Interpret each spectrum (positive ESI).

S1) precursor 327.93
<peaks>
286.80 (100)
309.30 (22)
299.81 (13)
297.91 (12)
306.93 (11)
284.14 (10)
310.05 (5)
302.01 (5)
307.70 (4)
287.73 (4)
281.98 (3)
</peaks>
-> Reads as inorganic or metal-containing ion. Estimated probability 0.65. tR 6306 s. Collision energy 35.

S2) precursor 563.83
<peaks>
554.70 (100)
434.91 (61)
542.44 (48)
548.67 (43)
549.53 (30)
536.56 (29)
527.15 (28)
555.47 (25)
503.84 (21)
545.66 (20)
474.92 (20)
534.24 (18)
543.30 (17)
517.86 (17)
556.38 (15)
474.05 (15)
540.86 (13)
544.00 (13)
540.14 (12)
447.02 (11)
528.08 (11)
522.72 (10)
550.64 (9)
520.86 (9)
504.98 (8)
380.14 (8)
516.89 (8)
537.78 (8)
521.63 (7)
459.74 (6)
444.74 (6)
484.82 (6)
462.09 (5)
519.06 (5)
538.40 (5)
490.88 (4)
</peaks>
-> Reads as inorganic or metal-containing ion. Estimated probability 0.65. tR 6341 s. Collision energy 35.

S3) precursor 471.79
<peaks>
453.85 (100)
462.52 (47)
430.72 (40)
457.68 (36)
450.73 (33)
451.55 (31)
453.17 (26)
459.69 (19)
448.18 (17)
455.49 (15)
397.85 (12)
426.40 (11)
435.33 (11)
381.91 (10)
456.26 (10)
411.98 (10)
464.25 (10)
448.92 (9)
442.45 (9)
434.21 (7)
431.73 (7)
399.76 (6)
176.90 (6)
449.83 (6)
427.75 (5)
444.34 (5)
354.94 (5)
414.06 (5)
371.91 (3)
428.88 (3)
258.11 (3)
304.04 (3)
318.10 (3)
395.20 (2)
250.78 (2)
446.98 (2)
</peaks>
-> Reads as inorganic or metal-containing ion. Estimated probability 0.65. The spectrum may be mixed. tR 6346 s. Collision energy 35.

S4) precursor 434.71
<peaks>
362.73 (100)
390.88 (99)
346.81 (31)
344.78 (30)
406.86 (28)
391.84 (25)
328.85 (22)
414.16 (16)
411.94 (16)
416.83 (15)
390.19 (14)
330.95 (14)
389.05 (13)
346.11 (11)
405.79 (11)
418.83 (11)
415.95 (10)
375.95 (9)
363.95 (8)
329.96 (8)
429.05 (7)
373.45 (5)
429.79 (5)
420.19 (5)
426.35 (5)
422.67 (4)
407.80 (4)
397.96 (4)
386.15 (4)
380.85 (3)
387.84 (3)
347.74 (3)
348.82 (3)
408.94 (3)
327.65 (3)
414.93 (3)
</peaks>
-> Reads as inorganic or metal-containing ion. Estimated probability 0.65. tR 6351 s. Collision energy 35.

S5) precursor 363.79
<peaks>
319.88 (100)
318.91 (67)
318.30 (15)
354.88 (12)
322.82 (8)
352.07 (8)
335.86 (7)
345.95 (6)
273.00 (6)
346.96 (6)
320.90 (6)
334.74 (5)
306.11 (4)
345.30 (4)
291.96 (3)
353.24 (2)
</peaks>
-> Reads as inorganic or metal-containing ion. Estimated probability 0.65. tR 6355 s. Collision energy 35.

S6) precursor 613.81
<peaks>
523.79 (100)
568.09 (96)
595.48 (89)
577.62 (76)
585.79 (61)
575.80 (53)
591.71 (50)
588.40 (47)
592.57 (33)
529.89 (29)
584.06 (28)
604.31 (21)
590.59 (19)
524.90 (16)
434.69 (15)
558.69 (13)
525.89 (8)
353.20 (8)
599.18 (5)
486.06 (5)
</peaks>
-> Reads as inorganic or metal-containing ion. Estimated probability 0.65. The spectrum may be mixed. tR 6359 s. Collision energy 35.

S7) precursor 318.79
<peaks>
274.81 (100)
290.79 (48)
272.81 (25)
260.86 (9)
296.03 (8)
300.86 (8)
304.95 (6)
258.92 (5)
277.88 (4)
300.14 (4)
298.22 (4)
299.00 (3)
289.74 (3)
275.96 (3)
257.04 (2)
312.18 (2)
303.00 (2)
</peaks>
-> Reads as inorganic or metal-containing ion. Estimated probability 0.65. tR 6360 s. Collision energy 35.

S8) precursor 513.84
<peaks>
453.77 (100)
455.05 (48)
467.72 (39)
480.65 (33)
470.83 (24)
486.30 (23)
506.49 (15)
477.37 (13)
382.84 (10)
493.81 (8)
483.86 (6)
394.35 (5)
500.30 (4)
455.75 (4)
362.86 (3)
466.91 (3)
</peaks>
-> Reads as inorganic or metal-containing ion. Estimated probability 0.65. tR 6367 s. Collision energy 35.

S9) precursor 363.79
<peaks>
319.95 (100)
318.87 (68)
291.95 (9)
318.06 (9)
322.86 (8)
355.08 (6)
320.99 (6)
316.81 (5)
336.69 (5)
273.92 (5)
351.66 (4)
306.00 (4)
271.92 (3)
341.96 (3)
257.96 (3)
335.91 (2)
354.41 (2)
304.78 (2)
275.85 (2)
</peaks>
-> Reads as inorganic or metal-containing ion. Estimated probability 0.65. tR 6391 s. Collision energy 35.

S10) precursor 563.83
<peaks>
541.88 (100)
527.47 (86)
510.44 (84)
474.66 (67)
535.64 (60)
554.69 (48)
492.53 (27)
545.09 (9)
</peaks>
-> Reads as inorganic or metal-containing ion. Estimated probability 0.65. tR 6415 s. Collision energy 35.

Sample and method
Listed for the study as a whole: food metagenome, blank sample
MS platform: LTQ-FT (Thermo Fisher Scientific)
Run details: organism: food metagenome; food: Yogurt
Title: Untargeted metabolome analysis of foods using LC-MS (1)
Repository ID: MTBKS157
